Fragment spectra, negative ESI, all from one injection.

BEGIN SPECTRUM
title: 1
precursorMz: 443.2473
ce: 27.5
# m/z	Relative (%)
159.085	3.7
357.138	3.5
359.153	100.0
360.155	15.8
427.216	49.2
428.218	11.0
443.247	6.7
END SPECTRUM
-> Ranked ion formulas (unconfirmed): C26H36ClN2O2-, score 0.16.

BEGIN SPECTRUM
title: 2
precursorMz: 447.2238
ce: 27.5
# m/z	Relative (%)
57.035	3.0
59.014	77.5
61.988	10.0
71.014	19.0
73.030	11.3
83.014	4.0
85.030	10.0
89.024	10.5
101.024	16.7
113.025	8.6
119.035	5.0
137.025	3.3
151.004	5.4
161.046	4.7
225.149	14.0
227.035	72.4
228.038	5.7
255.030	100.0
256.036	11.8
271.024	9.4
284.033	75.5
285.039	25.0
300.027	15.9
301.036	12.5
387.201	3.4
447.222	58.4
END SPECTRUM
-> Small ions: 113.025 C5H5O3-, 101.024 C4H5O3-, 89.024 C3H5O3-, 85.030 C4H5O2-, 73.030 C3H5O2-, 71.014 C3H3O2-, 59.014 C2H3O2-.

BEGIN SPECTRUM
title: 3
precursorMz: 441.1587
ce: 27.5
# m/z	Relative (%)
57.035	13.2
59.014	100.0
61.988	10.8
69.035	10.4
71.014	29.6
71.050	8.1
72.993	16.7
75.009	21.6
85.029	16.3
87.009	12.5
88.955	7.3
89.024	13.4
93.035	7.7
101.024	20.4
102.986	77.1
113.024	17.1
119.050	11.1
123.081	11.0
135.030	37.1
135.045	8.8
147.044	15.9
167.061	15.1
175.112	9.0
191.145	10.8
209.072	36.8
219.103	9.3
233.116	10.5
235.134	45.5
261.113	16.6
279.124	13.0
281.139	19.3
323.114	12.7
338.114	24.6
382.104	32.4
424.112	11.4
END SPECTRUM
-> Small ions: 113.024 C5H5O3-, 101.024 C4H5O3-, 93.035 C6H5O-, 89.024 C3H5O3-, 87.009 C3H3O3-, 85.029 C4H5O2-, 75.009 C2H3O3-, 72.993 C2HO3-, 71.050 C4H7O-, 71.014 C3H3O2-, 69.035 C4H5O-, 59.014 C2H3O2-, 57.035 C3H5O-.

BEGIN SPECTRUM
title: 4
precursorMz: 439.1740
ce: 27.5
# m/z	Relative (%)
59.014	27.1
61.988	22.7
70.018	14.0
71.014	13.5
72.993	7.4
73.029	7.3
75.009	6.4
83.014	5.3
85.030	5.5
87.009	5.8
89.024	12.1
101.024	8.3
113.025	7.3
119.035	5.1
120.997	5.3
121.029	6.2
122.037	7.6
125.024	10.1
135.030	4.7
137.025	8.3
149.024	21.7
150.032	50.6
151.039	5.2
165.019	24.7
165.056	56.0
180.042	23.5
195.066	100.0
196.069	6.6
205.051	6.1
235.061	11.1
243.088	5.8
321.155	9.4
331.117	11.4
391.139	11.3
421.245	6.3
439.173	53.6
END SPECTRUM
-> Small ions: 119.035 C4H7O4-, 113.025 C5H5O3-, 101.024 C4H5O3-, 89.024 C3H5O3-, 87.009 C3H3O3-, 85.030 C4H5O2-, 83.014 C4H3O2-, 75.009 C2H3O3-, 73.029 C3H5O2-, 72.993 C2HO3-, 71.014 C3H3O2-, 59.014 C2H3O2-.

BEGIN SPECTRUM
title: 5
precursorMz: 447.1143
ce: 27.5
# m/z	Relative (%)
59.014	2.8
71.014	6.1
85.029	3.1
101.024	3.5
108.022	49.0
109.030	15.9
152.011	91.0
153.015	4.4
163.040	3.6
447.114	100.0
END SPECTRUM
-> Tentatively O=C(O)c1cc(OC2OC(CO)C(O)C(O)C2OC2OCC(O)(CO)C2O)ccc1O or a related isomer (C18H24O13, [M-H]-). Likely class: Organooxygen compounds.
Structure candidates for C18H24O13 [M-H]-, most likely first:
0.64 O=C(O)c1cc(OC2OC(CO)C(O)C(O)C2OC2OCC(O)(CO)C2O)ccc1O
0.36 something else
Annotated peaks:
447.114 precursor
152.011 C7H4O4-•
109.030 C6H5O2-
108.022 C6H4O2-•
71.014 C3H3O2-

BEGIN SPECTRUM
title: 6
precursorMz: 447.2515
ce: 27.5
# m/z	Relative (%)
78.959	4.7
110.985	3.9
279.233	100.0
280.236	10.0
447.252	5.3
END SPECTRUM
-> Tentatively CCCCCC=CCC=CCCCCCCCC(=O)OCC(O)COP(=O)(O)OC or a related isomer (C22H41O7P, [M-H]-). Likely class: Glycerophospholipids.
Structure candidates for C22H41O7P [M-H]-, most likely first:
0.56 CCCCCC=CCC=CCCCCCCCC(=O)OCC(O)COP(=O)(O)OC
0.06 CCCCCC=CCC=CCCCCCCCC(=O)OC(CO)COP(=O)(O)OC (in silico)
0.38 something else
Annotated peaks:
447.252 precursor
279.233 C18H31O2-
78.959 O3P-

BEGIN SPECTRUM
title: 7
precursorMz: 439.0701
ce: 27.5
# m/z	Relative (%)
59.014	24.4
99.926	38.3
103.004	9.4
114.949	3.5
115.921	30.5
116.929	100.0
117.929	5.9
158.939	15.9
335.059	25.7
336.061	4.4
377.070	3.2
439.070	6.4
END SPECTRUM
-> Small ions: 103.004 C3H3O4-, 59.014 C2H3O2-.

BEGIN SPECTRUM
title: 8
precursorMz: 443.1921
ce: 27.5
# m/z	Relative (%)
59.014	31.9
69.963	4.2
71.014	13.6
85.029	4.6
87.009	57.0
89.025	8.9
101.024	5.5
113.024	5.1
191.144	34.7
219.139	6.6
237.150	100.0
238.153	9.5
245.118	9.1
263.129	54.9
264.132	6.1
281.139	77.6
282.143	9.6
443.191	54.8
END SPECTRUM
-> Precursor loses C6H10O5 to 281.139, C6H12O6 to 263.129. Small ions: 113.024 C5H5O3-, 101.024 C4H5O3-, 89.025 C3H5O3-, 87.009 C3H3O3-, 71.014 C3H3O2-, 59.014 C2H3O2-.

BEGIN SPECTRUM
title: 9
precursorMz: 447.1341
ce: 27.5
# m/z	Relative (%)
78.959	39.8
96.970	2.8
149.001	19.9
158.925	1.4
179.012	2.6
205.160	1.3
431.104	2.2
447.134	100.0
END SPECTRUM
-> Ion formula probably C19H29O8P2-.
Structure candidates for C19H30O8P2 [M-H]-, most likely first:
0.47 CC(C)(C)c1ccc(OP2(=O)OCC3(COP(=O)(O)OC3)CO2)c(C(C)(C)C)c1
0.53 something else
Annotated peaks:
447.134 precursor
431.104 C18H25O8P2-
179.012 C5H8O5P-
149.001 C4H6O4P-
96.970 H2O4P-
78.959 O3P-

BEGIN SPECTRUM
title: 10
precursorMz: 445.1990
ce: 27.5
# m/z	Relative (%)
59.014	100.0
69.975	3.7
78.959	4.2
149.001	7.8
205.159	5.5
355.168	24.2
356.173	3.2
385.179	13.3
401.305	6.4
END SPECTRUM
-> Precursor loses C2H4O2 to 385.179. Small ions: 59.014 C2H3O2-.

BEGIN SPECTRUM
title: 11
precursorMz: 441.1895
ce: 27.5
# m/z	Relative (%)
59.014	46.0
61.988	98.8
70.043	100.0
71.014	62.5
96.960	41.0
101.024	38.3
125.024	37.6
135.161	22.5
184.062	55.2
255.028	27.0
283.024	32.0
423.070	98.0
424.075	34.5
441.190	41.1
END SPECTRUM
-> Small ions: 101.024 C4H5O3-, 71.014 C3H3O2-, 59.014 C2H3O2-.

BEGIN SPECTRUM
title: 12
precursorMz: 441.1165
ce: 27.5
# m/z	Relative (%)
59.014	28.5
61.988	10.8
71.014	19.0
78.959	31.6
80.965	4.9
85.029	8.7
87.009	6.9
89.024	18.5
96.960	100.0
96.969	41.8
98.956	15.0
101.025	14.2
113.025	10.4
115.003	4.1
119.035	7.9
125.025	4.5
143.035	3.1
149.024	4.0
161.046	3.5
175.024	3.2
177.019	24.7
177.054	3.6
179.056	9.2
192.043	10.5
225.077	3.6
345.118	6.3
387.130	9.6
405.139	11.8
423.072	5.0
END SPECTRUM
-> Small ions: 113.025 C5H5O3-, 101.025 C4H5O3-, 89.024 C3H5O3-, 87.009 C3H3O3-, 85.029 C4H5O2-, 71.014 C3H3O2-, 59.014 C2H3O2-.

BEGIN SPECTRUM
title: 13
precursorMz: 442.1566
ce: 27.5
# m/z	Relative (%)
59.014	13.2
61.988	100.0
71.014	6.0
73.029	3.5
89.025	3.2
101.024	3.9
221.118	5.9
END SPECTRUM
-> Small ions: 71.014 C3H3O2-, 59.014 C2H3O2-.

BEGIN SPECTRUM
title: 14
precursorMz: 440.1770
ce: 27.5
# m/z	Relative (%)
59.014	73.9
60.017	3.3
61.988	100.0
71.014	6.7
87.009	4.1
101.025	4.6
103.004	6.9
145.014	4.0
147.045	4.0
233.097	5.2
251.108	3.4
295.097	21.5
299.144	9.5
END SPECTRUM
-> Small ions: 103.004 C3H3O4-, 71.014 C3H3O2-, 59.014 C2H3O2-.

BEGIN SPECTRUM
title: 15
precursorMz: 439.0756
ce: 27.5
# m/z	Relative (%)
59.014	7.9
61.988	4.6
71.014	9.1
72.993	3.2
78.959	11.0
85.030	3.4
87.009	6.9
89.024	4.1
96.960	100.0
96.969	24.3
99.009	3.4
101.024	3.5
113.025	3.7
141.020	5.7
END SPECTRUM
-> Ranked ion formulas (unconfirmed): C17H19N4O6S2-, score 0.46. Small ions: 141.020 C6H5O4-, 87.009 C3H3O3-, 71.014 C3H3O2-, 59.014 C2H3O2-.

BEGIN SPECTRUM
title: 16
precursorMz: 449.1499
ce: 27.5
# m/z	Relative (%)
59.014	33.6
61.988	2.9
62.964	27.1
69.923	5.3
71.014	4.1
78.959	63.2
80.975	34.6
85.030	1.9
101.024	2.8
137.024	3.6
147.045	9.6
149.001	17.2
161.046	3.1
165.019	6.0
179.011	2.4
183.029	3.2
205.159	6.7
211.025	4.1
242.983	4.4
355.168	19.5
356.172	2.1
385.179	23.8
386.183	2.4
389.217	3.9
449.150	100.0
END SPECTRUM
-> Ion formula probably C19H31O8P2-.
Annotated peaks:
449.150 precursor
355.168 C18H28O5P-
242.983 C5H9O7P2-
165.019 C8H5O4-
161.046 C6H9O5-
149.001 C4H6O4P-
147.045 C9H7O2-
137.024 C7H5O3-
101.024 C4H5O3-
80.975 H2O3P-
78.959 O3P-
71.014 C3H3O2-
59.014 C2H3O2-

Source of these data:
Source given for the study: Euonymus alatus
Acquired on: Q Exactive
Dataset: Reference metabolome of Euonymus alatus, several tissues, redundant spectra removed
